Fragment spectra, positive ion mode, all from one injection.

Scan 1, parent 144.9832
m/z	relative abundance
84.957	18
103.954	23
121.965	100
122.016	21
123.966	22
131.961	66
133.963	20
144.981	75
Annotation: Reads as inorganic or metal-containing ion. (p = 0.80). It comes off at 443 s.

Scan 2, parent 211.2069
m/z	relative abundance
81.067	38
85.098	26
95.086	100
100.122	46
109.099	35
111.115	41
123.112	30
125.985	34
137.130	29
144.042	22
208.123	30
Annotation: Best ion formula, uncertain: C14H27O+. Some main peaks are unassigned, so the spectrum may be mixed. It comes off at 425 s.

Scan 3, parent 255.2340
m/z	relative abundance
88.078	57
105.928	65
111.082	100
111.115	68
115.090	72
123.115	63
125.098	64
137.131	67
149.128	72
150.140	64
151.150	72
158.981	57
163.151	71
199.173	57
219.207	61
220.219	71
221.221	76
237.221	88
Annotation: Ion formula C16H31O2+; adduct and structure open. Some main peaks are unassigned, so the spectrum may be mixed. It comes off at 435 s.

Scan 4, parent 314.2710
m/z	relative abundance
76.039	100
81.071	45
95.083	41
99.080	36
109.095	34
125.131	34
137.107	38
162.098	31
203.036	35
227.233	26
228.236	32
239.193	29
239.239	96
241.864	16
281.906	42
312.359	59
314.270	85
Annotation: Tentatively N-palmitoylglycine, CCCCCCCCCCCCCCCC(=O)NCC(=O)O or a related isomer (C18H35NO3, [M+H]+). It comes off at 418 s.

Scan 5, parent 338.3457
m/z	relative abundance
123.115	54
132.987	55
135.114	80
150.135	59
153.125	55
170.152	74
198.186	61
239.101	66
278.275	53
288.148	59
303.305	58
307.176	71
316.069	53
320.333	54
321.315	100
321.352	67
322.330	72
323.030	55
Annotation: Best ion formula, uncertain: C22H44NO+. Some main peaks are unassigned, so the spectrum may be mixed. It comes off at 435 s.

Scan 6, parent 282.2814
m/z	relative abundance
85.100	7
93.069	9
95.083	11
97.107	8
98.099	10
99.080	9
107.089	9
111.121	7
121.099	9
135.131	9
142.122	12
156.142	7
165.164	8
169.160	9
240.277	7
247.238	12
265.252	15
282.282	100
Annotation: Precursor loses NH3 to 265.252. Low-mass fragments fit 169.160 C11H21O+. Formula: undetermined. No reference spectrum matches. It comes off at 441 s.

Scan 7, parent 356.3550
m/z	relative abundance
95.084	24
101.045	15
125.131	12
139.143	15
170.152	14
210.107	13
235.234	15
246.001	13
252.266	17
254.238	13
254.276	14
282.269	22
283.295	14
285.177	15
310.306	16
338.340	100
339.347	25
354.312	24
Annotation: Ion formula C22H46NO2+; adduct and structure open. Some main peaks are unassigned, so the spectrum may be mixed. It comes off at 432 s.

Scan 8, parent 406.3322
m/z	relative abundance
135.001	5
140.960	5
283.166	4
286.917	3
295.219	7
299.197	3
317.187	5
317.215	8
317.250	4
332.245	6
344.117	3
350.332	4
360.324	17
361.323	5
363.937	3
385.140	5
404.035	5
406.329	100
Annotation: Ion formula C23H45NNaO3+; adduct and structure open. This ion alone may not settle the call. It comes off at 442 s.

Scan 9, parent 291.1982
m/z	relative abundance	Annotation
103.051	9
128.014	9
133.064	12	C9H9O+ (C9H18O2 lost)
151.009	14
161.060	100	C10H9O2+ (C8H18O lost)
162.062	10
163.067	8
179.071	62	C10H11O3+ (C8H16 lost)
179.111	12
180.073	5
181.206	4
240.111	12
248.931	14
Annotation: [M+H]+ of C18H26O3; best candidate, uncertain: Octinoxate, CCCCC(CC)COC(=O)C=Cc1ccc(OC)cc1. Class: Cinnamic acids and derivatives. A better scan would help confirm this. (p = 0.69). It comes off at 437 s.
Possible structures for C18H26O3 [M+H]+ (probability): Octinoxate, CCCCC(CC)COC(=O)C=Cc1ccc(OC)cc1 (0.69); octyl 3-(4-methoxyphenyl)prop-2-enoate, CCCCCCCCOC(=O)C=Cc1ccc(OC)cc1 (0.14); something else (0.17)

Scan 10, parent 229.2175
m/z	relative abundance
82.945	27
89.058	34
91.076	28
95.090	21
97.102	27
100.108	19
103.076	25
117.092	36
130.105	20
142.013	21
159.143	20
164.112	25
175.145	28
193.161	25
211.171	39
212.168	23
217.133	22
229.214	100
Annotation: Best ion formula, uncertain: C14H29O2+. Some main peaks are unassigned, so the spectrum may be mixed. It comes off at 426 s.

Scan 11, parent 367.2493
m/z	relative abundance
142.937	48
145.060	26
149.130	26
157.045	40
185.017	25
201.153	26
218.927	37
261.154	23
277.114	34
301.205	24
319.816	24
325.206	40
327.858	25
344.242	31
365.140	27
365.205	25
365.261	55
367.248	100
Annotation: Low-mass fragments fit 145.060 C5H9N2O3+. Formula: undetermined. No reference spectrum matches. It comes off at 428 s.

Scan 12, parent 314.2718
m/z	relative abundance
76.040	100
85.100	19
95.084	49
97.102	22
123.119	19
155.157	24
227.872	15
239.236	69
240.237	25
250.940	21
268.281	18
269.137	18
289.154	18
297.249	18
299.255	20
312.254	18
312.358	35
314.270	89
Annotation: [M+H]+ of C18H35NO3: N-palmitoylglycine, CCCCCCCCCCCCCCCC(=O)NCC(=O)O, or an isomer much like it. It comes off at 415 s.

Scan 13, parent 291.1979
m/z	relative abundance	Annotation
99.120	6
119.047	6
127.957	9
133.067	8
148.957	10
150.130	8
160.837	8
161.060	100	C10H9O2+ (C8H18O lost)
161.208	4
161.807	4
162.064	14
163.069	3
179.070	84	C10H11O3+ (C8H16 lost)
180.074	9
181.198	7
219.172	6
252.141	8
289.178	8
Annotation: [M+H]+ of C18H26O3; best candidate, uncertain: Octinoxate, CCCCC(CC)COC(=O)C=Cc1ccc(OC)cc1. Class: Cinnamic acids and derivatives. A better scan would help confirm this. (p = 0.70). It comes off at 438 s.
Possible structures for C18H26O3 [M+H]+ (probability): Octinoxate, CCCCC(CC)COC(=O)C=Cc1ccc(OC)cc1 (0.70); octyl 3-(4-methoxyphenyl)prop-2-enoate, CCCCCCCCOC(=O)C=Cc1ccc(OC)cc1 (0.14); something else (0.16)

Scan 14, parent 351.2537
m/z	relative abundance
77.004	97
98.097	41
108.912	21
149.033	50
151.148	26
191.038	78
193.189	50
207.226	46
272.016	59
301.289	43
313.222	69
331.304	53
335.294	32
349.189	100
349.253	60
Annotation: Best ion formula, uncertain: C19H36NaO4+. This ion alone may not settle the call. It comes off at 414 s.

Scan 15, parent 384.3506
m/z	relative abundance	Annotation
112.126	9
114.097	12
121.867	9
123.117	8	C9H15+
128.108	9	C7H14NO+
135.114	12
139.115	8
156.139	9
217.010	9
237.219	8
247.107	8
303.313	10
320.315	9
321.314	8	C22H41O+ (CH5NO2 lost)
338.342	100	C22H44NO+ (CH2O2 lost)
338.379	12
339.348	20
340.341	13
Annotation: Tentatively 4-hydroxy-1-octadecylpyrrolidine-2-carboxylic acid, CCCCCCCCCCCCCCCCCCN1CC(O)CC1C(=O)O or a related isomer (C23H45NO3, [M+H]+). (p = 0.64). It comes off at 443 s.
Possible structures for C23H45NO3 [M+H]+ (probability): 4-hydroxy-1-octadecylpyrrolidine-2-carboxylic acid, CCCCCCCCCCCCCCCCCCN1CC(O)CC1C(=O)O (0.21); something else (0.79)

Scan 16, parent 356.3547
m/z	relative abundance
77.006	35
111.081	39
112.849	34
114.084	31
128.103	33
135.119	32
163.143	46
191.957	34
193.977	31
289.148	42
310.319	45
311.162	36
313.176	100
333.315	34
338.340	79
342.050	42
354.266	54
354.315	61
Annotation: Best ion formula, uncertain: C22H46NO2+. Some main peaks are unassigned, so the spectrum may be mixed. It comes off at 444 s.

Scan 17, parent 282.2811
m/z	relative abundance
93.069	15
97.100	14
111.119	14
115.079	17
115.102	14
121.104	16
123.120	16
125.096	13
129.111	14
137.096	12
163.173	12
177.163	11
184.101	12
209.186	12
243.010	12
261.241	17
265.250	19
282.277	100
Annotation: Best ion formula, uncertain: C18H36NO+. Some main peaks are unassigned, so the spectrum may be mixed. It comes off at 442 s.

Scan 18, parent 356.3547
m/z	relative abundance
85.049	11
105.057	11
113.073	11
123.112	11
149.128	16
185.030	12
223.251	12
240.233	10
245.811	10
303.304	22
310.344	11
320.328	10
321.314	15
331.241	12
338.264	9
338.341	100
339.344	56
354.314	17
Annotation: Ion formula C22H46NO2+; adduct and structure open. It comes off at 434 s.

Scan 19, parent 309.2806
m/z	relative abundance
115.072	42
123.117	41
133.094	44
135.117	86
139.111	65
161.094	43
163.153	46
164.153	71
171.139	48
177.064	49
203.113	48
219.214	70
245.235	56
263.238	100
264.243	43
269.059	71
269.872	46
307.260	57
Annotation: Best ion formula, uncertain: C20H37O2+. Some main peaks are unassigned, so the spectrum may be mixed. It comes off at 450 s.

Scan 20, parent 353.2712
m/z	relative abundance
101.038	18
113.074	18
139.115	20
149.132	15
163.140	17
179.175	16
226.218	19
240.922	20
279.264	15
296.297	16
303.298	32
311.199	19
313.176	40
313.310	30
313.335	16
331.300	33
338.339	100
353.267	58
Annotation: Best ion formula, uncertain: C21H37O4+. This spectrum alone may not be enough to confirm it. Some main peaks are unassigned, so the spectrum may be mixed. It comes off at 436 s.

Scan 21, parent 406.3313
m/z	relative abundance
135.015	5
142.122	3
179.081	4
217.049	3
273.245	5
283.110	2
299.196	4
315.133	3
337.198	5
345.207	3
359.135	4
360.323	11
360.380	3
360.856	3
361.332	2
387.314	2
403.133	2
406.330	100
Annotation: Ion formula C23H45NNaO3+; adduct and structure open. This ion alone may not settle the call. It comes off at 441 s.

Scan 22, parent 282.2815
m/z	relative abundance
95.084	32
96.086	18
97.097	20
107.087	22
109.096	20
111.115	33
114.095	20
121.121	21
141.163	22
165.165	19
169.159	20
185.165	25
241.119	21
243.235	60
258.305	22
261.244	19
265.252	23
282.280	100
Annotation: Best ion formula, uncertain: C18H36NO+. Some main peaks are unassigned, so the spectrum may be mixed. It comes off at 444 s.

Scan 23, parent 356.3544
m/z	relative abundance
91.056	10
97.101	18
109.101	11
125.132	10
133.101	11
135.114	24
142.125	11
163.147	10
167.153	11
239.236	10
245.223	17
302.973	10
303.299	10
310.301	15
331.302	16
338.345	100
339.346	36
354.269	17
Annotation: Ion formula C22H46NO2+; adduct and structure open. It comes off at 435 s.

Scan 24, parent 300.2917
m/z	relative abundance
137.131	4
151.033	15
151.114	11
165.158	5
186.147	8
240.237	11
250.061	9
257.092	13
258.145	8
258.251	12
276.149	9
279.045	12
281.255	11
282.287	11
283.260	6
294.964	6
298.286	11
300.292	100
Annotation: Best ion formula, uncertain: C18H38NO2+. It comes off at 418 s.

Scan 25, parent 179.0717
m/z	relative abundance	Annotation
121.038	11
133.063	30
135.073	9
160.126	13
161.059	100	C10H9O2+ (H2O lost)
162.061	27
164.796	12
179.071	26	C10H11O3+ precursor
Annotation: C10H11O3+; most likely C10H10O3 as [M+H]+. No structure assigned. A better scan would help confirm this. (p = 0.82). It comes off at 440 s.

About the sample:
Sample origin: Homo sapiens
Acquired on: maXis
Method: C18 reverse phase, ESI positive, maXis
Clinical group: healthy
Extract: ethanol-water (1:1)
Material: hand skin swab
Title: Trace detection of skin molecules on objects Volunteers 1-11 MS/MS Data
Accession: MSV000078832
